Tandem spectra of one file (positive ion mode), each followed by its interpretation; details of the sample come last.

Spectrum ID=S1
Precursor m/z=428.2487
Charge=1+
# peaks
    59.0496	73 (C3H7O+)
    70.0654	96
    72.0811	49
    86.0965	75
    87.0441	562 (C4H7O2+)
    89.0597	829 (C4H9O2+)
    103.0390	999 (C4H7O3+)
    103.0753	56 (C5H11O2+)
    116.0706	54
    121.0859	52 (C5H13O3+)
    131.0703	165 (C6H11O3+)
    133.0859	531
    147.0652	116 (C6H11O4+)
    175.0965	93 (C8H15O4+)
    177.1122	107 (C8H17O4+)
    191.0914	72 (C8H15O5+)
    199.1442	45
    229.1549	45
    428.2496	137 (C18H38NO10+ (precursor))
Likely formula C18H34O10 ([M+NH4]+, ion C18H38NO10+). tR 176 s.
Ranked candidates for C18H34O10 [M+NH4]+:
- O=C1COCCOCCOCCOCCOCCOCCOCCOCCO1 (in silico), p=0.19
- something else, p=0.81

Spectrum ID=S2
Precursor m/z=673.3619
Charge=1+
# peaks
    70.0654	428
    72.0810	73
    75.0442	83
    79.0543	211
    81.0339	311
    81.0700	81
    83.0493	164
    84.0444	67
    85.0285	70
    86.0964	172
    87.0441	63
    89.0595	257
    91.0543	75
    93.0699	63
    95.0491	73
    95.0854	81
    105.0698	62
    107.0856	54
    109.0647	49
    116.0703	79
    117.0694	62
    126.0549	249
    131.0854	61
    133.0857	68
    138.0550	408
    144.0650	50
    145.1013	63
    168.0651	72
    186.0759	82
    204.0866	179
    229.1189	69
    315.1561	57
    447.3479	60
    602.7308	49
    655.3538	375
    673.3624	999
Low-mass fragments fit 145.1013 C11H13+, 144.0650 C6H10NO3+, 138.0550 C7H8NO2+, 131.0854 C10H11+, 126.0549 C6H8NO2+, 117.0694 C9H9+, 116.0703 C5H10NO2+, 109.0647 C7H9O+, 107.0856 C8H11+, 105.0698 C8H9+, 95.0854 C7H11+, 95.0491 C6H7O+, 93.0699 C7H9+, 91.0543 C7H7+, 89.0595 C4H9O2+, 87.0441 C4H7O2+, 86.0964 C5H12N+, 85.0285 C4H5O2+, 84.0444 C4H6NO+, 83.0493 C5H7O+, 81.0700 C6H9+, 81.0339 C5H5O+, 79.0543 C6H7+, 75.0442 C3H7O2+, 72.0810 C4H10N+, 70.0654 C4H8N+. tR 179 s.

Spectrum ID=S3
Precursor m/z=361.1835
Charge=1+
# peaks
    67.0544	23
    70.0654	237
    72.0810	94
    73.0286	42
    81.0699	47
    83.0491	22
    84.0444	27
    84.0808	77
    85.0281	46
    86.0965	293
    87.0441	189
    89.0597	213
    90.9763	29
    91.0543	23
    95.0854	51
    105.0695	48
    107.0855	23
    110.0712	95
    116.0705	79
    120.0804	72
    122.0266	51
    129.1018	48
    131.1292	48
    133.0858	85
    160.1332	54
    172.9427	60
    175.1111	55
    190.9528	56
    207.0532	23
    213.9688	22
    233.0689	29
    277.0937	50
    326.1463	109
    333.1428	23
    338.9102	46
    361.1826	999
Losses from the precursor: H2O + NH3 to 326.1463. Low-mass fragments fit 160.1332 C8H18NO2+, 131.1292 C5H15N4+, 120.0804 C8H10N+, 116.0705 C5H10NO2+, 110.0712 C5H8N3+, 107.0855 C8H11+, 105.0695 C8H9+, 95.0854 C7H11+, 91.0543 C7H7+, 89.0597 C4H9O2+, 87.0441 C4H7O2+, 86.0965 C5H12N+, 85.0281 C4H5O2+, 84.0808 C5H10N+, 84.0444 C4H6NO+, 83.0491 C5H7O+, 81.0699 C6H9+, 73.0286 C3H5O2+, 72.0810 C4H10N+, 70.0654 C4H8N+, 67.0544 C5H7+. tR 180 s.

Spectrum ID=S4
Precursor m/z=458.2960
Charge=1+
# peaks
    73.0287	85 (C3H5O2+)
    86.0965	399
    87.0441	575 (C4H7O2+)
    89.0597	621 (C4H9O2+)
    115.0754	308 (C6H11O2+)
    133.0859	306
    136.0757	999
    137.0792	41
    177.1121	67 (C8H17O4+)
    182.0812	64 (C9H12NO3+)
    249.1596	479
    277.1542	101
    295.1646	45
    458.2961	49 (C20H44NO10+ (precursor))
Composition C20H44NO10+; not identified further. This scan alone may not settle the call. tR 183 s.

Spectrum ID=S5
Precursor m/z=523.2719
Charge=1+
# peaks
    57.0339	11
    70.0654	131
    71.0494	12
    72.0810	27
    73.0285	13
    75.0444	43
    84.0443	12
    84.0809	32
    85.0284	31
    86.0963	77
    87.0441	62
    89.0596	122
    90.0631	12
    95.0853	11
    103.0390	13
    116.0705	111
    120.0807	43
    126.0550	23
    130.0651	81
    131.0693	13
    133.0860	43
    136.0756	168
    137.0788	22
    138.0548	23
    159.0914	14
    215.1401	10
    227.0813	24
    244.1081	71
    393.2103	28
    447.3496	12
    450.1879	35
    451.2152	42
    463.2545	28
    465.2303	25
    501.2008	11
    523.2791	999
Low-mass fragments fit 159.0914 C10H11N2+, 138.0548 C7H8NO2+, 136.0756 C8H10NO+, 130.0651 C9H8N+, 126.0550 C6H8NO2+, 120.0807 C8H10N+, 116.0705 C5H10NO2+, 103.0390 C4H7O3+, 95.0853 C7H11+, 89.0596 C4H9O2+, 87.0441 C4H7O2+, 86.0963 C5H12N+, 85.0284 C4H5O2+, 84.0809 C5H10N+, 84.0443 C4H6NO+, 75.0444 C3H7O2+, 73.0285 C3H5O2+, 72.0810 C4H10N+, 71.0494 C4H7O+, 70.0654 C4H8N+, 57.0339 C3H5O+. Formula candidates: C20H39N6O10+, score 0.09. tR 184 s.

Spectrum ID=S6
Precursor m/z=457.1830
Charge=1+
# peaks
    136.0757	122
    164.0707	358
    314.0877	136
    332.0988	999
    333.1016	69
Low-mass fragments fit 136.0757 C8H10NO+. tR 187 s.

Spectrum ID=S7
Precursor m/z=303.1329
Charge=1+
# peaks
    70.0654	82 (C4H8N+)
    72.0810	198 (C4H10N+)
    84.0809	45 (C5H10N+)
    85.0285	48 (C4H5O2+)
    86.0965	72 (C5H12N+)
    120.0807	52 (C8H10N+)
    124.0757	260 (C7H10NO+)
    138.0914	56 (C8H12NO+)
    180.1019	999 (C10H14NO2+)
    229.1341	94 (C14H17N2O+)
    243.1128	152 (C14H15N2O2+)
    256.0965	197 (C15H14NO3+)
    256.1174	57
    257.1001	63
    257.1278	547 (C15H17N2O2+)
    258.1107	147
    285.1228	573 (C16H17N2O3+)
    303.1350	115 (C16H19N2O4+ (precursor))
Composition C16H19N2O4+; not identified further. This scan alone may not settle the call. tR 192 s.

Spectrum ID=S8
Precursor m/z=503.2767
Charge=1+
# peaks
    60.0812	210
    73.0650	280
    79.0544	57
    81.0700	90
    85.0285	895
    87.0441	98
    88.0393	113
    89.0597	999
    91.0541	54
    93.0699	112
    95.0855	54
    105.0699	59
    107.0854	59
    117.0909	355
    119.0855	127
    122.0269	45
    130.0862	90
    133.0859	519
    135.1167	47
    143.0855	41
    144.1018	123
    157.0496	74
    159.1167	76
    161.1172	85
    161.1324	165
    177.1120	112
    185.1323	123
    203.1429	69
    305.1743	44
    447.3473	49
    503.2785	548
Low-mass fragments fit 161.1324 C12H17+, 161.1172 C8H17O3+, 159.1167 C12H15+, 157.0496 C7H9O4+, 144.1018 C7H14NO2+, 130.0862 C6H12NO2+, 119.0855 C9H11+, 117.0909 C6H13O2+, 107.0854 C8H11+, 105.0699 C8H9+, 95.0855 C7H11+, 93.0699 C7H9+, 91.0541 C7H7+, 89.0597 C4H9O2+, 88.0393 C3H6NO2+, 87.0441 C4H7O2+, 85.0285 C4H5O2+, 81.0700 C6H9+, 79.0544 C6H7+, 73.0650 C4H9O+, 60.0812 C3H10N+. tR 194 s.

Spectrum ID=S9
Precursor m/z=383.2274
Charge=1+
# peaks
    59.0496	107 (C3H7O+)
    60.0448	42
    70.0654	67
    86.0965	63
    87.0441	999 (C4H7O2+)
    89.0597	573 (C4H9O2+)
    93.0700	41 (C7H9+)
    103.0753	81 (C5H11O2+)
    110.0713	127
    131.0703	195 (C6H11O3+)
    133.0859	272
    175.0965	123 (C8H15O4+)
    181.1225	49 (C11H17O2+)
    260.1263	125
    263.1199	128
    323.1380	238
Likely formula C17H34O9 ([M+H]+, ion C17H35O9+). tR 205 s.

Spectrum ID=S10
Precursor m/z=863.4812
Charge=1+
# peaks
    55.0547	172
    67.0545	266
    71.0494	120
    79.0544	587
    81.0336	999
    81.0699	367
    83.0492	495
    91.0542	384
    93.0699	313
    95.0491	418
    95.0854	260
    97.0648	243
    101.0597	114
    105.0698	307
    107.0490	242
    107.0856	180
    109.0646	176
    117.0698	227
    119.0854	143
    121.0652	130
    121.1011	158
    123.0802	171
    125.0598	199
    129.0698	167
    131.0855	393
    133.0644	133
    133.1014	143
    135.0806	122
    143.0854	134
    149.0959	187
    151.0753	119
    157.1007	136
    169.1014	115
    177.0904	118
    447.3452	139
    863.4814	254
Low-mass fragments fit 169.1014 C13H13+, 157.1007 C12H13+, 149.0959 C10H13O+, 143.0854 C11H11+, 135.0806 C9H11O+, 131.0855 C10H11+, 129.0698 C10H9+, 125.0598 C7H9O2+, 123.0802 C8H11O+, 121.1011 C9H13+, 121.0652 C8H9O+, 119.0854 C9H11+, 117.0698 C9H9+, 109.0646 C7H9O+, 107.0856 C8H11+, 107.0490 C7H7O+, 105.0698 C8H9+, 101.0597 C5H9O2+, 97.0648 C6H9O+, 95.0854 C7H11+, 95.0491 C6H7O+, 93.0699 C7H9+, 91.0542 C7H7+, 83.0492 C5H7O+, 81.0699 C6H9+, 81.0336 C5H5O+, 79.0544 C6H7+, 71.0494 C4H7O+, 67.0545 C5H7+, 55.0547 C4H7+. tR 205 s.

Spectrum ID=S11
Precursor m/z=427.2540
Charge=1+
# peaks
    59.0496	86 (C3H7O+)
    73.0286	62 (C3H5O2+)
    87.0441	999 (C4H7O2+)
    89.0597	669 (C4H9O2+)
    103.0753	70 (C5H11O2+)
    131.0702	173 (C6H11O3+)
    133.0858	301
    175.0965	97 (C8H15O4+)
    177.1128	59 (C8H17O4+)
    320.8288	191
    321.1626	62
Likely formula C19H38O10 ([M+H]+, ion C19H39O10+). tR 208 s.
Ranked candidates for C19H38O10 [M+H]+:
- COCCOCCOCCOCCOCCOCCOCCOCCC(=O)OC, p=0.30
- CCOC(=O)CCOCCOCCOCCOCCOCCOCCOCCO, p=0.03
- something else, p=0.67

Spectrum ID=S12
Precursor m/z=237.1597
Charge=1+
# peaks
    86.0964	90 (C5H12N+)
    128.1069	44 (C7H14NO+)
    150.1277	267 (C10H16N+)
    167.1542	157 (C10H19N2+)
    195.1490	57 (C11H19N2O+)
    209.1647	999 (C12H21N2O+)
    210.1681	55
    237.1601	53 (C13H21N2O2+ (precursor))
Likely formula C13H20N2O2 ([M+H]+, ion C13H21N2O2+). tR 213 s.
Ranked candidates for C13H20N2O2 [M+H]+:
- CC(=O)NCCCCCn1c(C)ccc1C=O (in silico), p=0.16
- something else, p=0.84

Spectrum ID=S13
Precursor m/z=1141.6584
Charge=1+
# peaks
    55.0547	196 (C4H7+)
    67.0545	187 (C5H7+)
    71.0493	88 (C4H7O+)
    79.0544	520 (C6H7+)
    81.0336	999 (C5H5O+)
    81.0699	329 (C6H9+)
    83.0492	457 (C5H7O+)
    91.0543	330 (C7H7+)
    93.0699	396 (C7H9+)
    95.0490	442 (C6H7O+)
    95.0855	301 (C7H11+)
    97.0647	164 (C6H9O+)
    101.0598	65 (C5H9O2+)
    105.0699	328 (C8H9+)
    107.0491	242 (C7H7O+)
    107.0856	85 (C8H11+)
    109.0648	77 (C7H9O+)
    117.0696	277 (C9H9+)
    119.0857	159 (C9H11+)
    121.0647	69 (C8H9O+)
    121.1008	87 (C9H13+)
    123.0805	247 (C8H11O+)
    125.0594	145 (C7H9O2+)
    129.0697	185 (C10H9+)
    131.0856	356 (C10H11+)
    133.0648	66 (C9H9O+)
    133.1013	220
    135.0801	98 (C9H11O+)
    145.1014	148 (C11H13+)
    147.0805	186 (C10H11O+)
    149.0960	180 (C10H13O+)
    151.0756	75 (C9H11O2+)
    167.1058	79 (C10H15O2+)
    175.1110	90 (C12H15O+)
    183.1169	79 (C14H15+)
    193.1223	85 (C12H17O2+)
[2M+H]+ of C26H50O13; best candidate, uncertain: C=C(C)C(=O)OCCOCCOCCOCCOCCOCCOCCOCCOCCOCCOCCO. This ion alone may not settle the call. tR 222 s.

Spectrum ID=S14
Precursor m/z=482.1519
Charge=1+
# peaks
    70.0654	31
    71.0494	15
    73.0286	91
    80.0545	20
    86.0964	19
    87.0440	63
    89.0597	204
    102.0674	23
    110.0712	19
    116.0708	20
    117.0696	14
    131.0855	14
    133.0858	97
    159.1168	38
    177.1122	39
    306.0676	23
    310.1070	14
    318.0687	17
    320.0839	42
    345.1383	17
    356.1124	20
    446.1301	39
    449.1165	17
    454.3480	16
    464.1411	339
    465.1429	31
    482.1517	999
Losses from the precursor: H2O to 464.1411, 2 H2O to 446.1301. Low-mass fragments fit 159.1168 C12H15+, 116.0708 C5H10NO2+, 110.0712 C5H8N3+, 89.0597 C4H9O2+, 87.0440 C4H7O2+, 86.0964 C5H12N+, 73.0286 C3H5O2+, 70.0654 C4H8N+. Formula candidates: C19H24N5O10+, score 0.29. tR 224 s.

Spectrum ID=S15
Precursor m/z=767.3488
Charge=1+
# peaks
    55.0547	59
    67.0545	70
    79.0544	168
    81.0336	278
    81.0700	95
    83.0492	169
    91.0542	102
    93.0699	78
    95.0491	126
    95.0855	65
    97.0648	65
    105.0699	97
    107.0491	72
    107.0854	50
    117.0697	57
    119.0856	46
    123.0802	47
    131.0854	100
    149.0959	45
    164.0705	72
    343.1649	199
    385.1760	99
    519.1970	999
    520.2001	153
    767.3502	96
Low-mass fragments fit 131.0854 C10H11+, 117.0697 C9H9+, 107.0491 C7H7O+, 105.0699 C8H9+, 97.0648 C6H9O+, 95.0855 C7H11+, 95.0491 C6H7O+, 93.0699 C7H9+, 91.0542 C7H7+, 83.0492 C5H7O+, 81.0700 C6H9+, 81.0336 C5H5O+, 79.0544 C6H7+, 67.0545 C5H7+, 55.0547 C4H7+. tR 226 s.

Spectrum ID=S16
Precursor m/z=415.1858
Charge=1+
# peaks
    89.0597	329
    133.0858	161
    290.1017	999 (C15H16NO5+)
    291.1057	99
Ion formula probably C22H27N2O6+. tR 236 s.

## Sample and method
Organism: Homo sapiens
Mass spectrometer: Q Exactive
Study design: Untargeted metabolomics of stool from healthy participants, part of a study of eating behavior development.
Extract: ethanol-water (9:1)
Method: C18 RP-UHPLC, Q Exactive, positive mode
Clinical group: healthy
Material: stool
Title: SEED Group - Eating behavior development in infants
